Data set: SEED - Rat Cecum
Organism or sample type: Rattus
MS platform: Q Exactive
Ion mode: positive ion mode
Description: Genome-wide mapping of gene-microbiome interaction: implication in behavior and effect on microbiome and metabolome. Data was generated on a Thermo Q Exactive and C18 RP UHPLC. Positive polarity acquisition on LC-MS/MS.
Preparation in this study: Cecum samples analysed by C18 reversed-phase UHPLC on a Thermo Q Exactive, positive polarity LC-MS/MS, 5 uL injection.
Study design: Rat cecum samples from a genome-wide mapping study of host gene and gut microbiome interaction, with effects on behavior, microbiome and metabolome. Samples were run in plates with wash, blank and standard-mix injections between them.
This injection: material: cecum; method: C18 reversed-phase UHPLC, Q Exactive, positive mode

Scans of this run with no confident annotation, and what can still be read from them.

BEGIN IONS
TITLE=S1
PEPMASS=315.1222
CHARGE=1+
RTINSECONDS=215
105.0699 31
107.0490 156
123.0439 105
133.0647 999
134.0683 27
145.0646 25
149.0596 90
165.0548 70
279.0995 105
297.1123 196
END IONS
Tentatively 6-Hydroxyenterolactone, O=C1OCC(Cc2cccc(O)c2)C1Cc1cc(O)ccc1O or a related isomer (C18H18O5, [M+H]+). (p = 0.52).
Fragment ions: 107.0490 = C7H7O+; 123.0439 = C7H7O2+; 133.0647 = C9H9O+; 149.0596 = C9H9O2+; 165.0548 = C9H9O3+; 297.1123 = C18H17O4+
Structure candidates for C18H18O5 [M+H]+, most likely first: 5-Hydroxyenterolactone, O=C1OCC(Cc2cccc(O)c2)C1Cc1cc(O)cc(O)c1 (0.26); 4'-Hydroxyenterolactone, O=C1OCC(Cc2ccc(O)c(O)c2)C1Cc1cccc(O)c1 (0.10); 4-Hydroxyenterolactone, O=C1OCC(Cc2cccc(O)c2)C1Cc1ccc(O)c(O)c1 (0.08); 6'-Hydroxyenterolactone, O=C1OCC(Cc2cc(O)ccc2O)C1Cc1cccc(O)c1 (0.04); 6-Hydroxyenterolactone, O=C1OCC(Cc2cccc(O)c2)C1Cc1cc(O)ccc1O (0.04); none of these (0.48)

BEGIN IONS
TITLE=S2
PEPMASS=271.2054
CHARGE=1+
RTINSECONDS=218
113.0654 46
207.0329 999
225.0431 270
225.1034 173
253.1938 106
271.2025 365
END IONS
Reads as siloxane background ion. (p = 0.95)

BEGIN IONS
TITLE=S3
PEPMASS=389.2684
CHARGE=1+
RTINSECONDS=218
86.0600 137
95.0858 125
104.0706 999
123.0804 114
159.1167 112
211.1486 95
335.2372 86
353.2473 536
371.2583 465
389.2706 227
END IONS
Ion C24H37O4+, likely [M+H]+ of C24H36O4; structure open. Likely class: Steroids and steroid derivatives. This scan alone may not settle the call. (p = 0.73).
Fragment ions: 95.0858 = C7H11+; 123.0804 = C8H11O+; 159.1167 = C12H15+; 211.1486 = C16H19+; 335.2372 = C24H31O+; 353.2473 = C24H33O2+; 371.2583 = C24H35O3+; 389.2706 = C24H37O4+ precursor
Structure candidates, most likely first: 3,12-Diketocholanic acid, CC(CCC(=O)O)C1CCC2C3CCC4CC(=O)CCC4(C)C3CC(=O)C12C as [M+H]+ (0.15); 7-Ketodeoxycholic acid, CC(CCC(=O)O)C1CCC2C3C(=O)CC4CC(O)CCC4(C)C3CC(O)C12C as [M+H-H2O]+ (0.13); 3beta-Hydroxy-11-oxo-5beta-chol-8-en-24-oic Acid, CC(CCC(=O)O)C1CCC2C3=C(C(=O)CC21C)C1(C)CCC(O)CC1CC3 as [M+H]+ (0.09); 7alpha-hydroxy-3-oxochol-4-en-24-oate, CC(CCC(=O)O)C1CCC2C3C(O)CC4=CC(=O)CCC4(C)C3CCC12C as [M+H]+ (0.05); 3beta-Hydroxy-7-oxochol-5-en-24-oic Acid, CC(CCC(=O)O)C1CCC2C3C(=O)C=C4CC(O)CCC4(C)C3CCC12C as [M+H]+ (0.05); none of these (0.53)

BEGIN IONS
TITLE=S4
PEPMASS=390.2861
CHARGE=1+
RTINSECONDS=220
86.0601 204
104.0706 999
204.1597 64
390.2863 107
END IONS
Small ions: 104.0706 C4H10NO2+, 86.0601 C4H8NO+.

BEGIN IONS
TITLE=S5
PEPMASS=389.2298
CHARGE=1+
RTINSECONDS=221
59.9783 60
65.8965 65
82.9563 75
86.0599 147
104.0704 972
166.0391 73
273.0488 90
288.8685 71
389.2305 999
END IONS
Ion formula probably C21H34NaO5+. This scan alone may not settle the call. Some main peaks are unassigned, so the spectrum may be mixed.

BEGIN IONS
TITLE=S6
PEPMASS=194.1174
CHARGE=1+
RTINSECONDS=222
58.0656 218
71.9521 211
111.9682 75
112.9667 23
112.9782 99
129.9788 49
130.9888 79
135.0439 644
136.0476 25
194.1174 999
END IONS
Ion C11H16NO2+, likely [M]+ of C11H16NO2; structure open. (p = 0.81).
Fragment ions: 58.0656 = C3H8N+; 135.0439 = C8H7O2+; 194.1174 = C11H16NO2+ precursor
Structure candidates for C11H16NO2 [M]+, most likely first: (4-carboxyphenyl)methyl-trimethylazanium, C[N+](C)(C)Cc1ccc(C(=O)O)cc1 (0.48); (3-carboxyphenyl)methyl-trimethylazanium, C[N+](C)(C)Cc1cccc(C(=O)O)c1 (0.03); none of these (0.49)

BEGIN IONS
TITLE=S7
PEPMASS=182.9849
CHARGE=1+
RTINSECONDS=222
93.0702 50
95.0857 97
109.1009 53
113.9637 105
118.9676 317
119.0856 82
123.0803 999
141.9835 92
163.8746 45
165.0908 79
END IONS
Reads as inorganic or metal-containing ion. This scan alone may not settle the call. (p = 0.78)

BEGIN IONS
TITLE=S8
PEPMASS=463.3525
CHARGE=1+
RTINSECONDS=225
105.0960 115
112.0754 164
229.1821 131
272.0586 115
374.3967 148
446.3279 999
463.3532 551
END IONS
Ion formula probably C27H47N2O4+.

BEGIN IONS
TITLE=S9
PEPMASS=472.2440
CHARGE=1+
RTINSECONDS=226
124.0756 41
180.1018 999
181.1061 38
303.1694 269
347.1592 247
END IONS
Candidate ion formulas, none certain: C25H34N3O6+, score 0.38.

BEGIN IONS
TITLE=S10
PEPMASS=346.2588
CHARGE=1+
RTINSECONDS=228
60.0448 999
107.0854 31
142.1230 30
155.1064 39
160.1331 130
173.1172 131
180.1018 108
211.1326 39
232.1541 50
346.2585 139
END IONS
Ion formula probably C18H36NO5+. This scan alone may not settle the call. (p = 0.83).
Fragment ions: 60.0448 = C2H6NO+; 160.1331 = C8H18NO2+; 173.1172 = C9H17O3+; 180.1018 = C10H14NO2+; 232.1541 = C11H22NO4+; 346.2585 = C18H36NO5+ precursor

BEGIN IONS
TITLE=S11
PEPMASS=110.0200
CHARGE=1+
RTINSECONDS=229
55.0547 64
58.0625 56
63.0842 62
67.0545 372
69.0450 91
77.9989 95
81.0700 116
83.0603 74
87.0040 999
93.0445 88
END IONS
Reads as magnesium adduct ion (MgC2H4N3O+). This scan alone may not settle the call. (p = 0.90)

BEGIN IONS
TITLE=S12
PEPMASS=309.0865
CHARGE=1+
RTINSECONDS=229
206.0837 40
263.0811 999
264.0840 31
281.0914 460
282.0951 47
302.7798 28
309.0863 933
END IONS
Likely Flazin, O=C(O)c1cc2c([nH]c3ccccc32)c(-c2ccc(CO)o2)n1 (C17H12N2O4, [M+H]+). (p = 0.75).
Fragment ions: 263.0811 = C16H11N2O2+; 281.0914 = C16H13N2O3+; 309.0863 = C17H13N2O4+ precursor
Structure candidates for C17H12N2O4 [M+H]+, most likely first: Flazin, O=C(O)c1cc2c([nH]c3ccccc32)c(-c2ccc(CO)o2)n1 (0.75); none of these (0.25)

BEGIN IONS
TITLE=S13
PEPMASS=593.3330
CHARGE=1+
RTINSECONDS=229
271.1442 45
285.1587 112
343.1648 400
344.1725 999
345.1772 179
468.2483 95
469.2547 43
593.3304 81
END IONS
Ion C33H45N4O6+, likely [M+H]+ of C33H44N4O6; structure open. Likely class: Tetrapyrroles and derivatives. (p = 0.74).
Fragment ions: 271.1442 = C16H19N2O2+; 285.1587 = C17H21N2O2+; 343.1648 = C19H23N2O4+; 344.1725 = C19H24N2O4+•; 468.2483 = C26H34N3O5+; 593.3304 = C33H45N4O6+ precursor
Structure candidates for C33H44N4O6 [M+H]+, most likely first: CCC1=C(C)C(Cc2[nH]c(C=C3N=C(CC4NC(=O)C(C)C4CC)C(C)=C3CCC(=O)O)c(CCC(=O)O)c2C)NC1=O (in silico) (0.16); none of these (0.84)

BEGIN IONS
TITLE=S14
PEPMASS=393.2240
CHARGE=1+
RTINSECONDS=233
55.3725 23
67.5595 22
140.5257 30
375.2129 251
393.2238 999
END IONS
Ion C20H34NaO6+, likely [M+Na]+ of C20H34O6; structure open. This scan alone may not settle the call. (p = 0.72).
Fragment ions: 375.2129 = C20H32NaO5+; 393.2238 = C20H34NaO6+ precursor
Structure candidates for C20H34O6 [M+Na]+, most likely first: 6-keto-PGF1a, CCCCCC(O)C=CC1C(O)CC(O)C1CC(=O)CCCCC(=O)O (0.29); grayanotoxin III, CC1(O)CC23CC(O)C4(O)C(CC(O)C4(C)C)C(C)(O)C2CCC1C3O (0.05); Kalmanol, CC1(O)CC2(O)CC(O)C3(O)C(CC(O)C3(C)C)C(C)(O)C3CCC1C32 (0.04); none of these (0.62)

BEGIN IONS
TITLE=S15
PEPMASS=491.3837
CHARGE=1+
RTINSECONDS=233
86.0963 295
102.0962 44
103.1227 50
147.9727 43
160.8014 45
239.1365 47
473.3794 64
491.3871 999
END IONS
Small ions: 103.1227 C5H15N2+, 86.0963 C5H12N+. Candidate ion formulas, none certain: C29H51N2O4+, score 0.21.
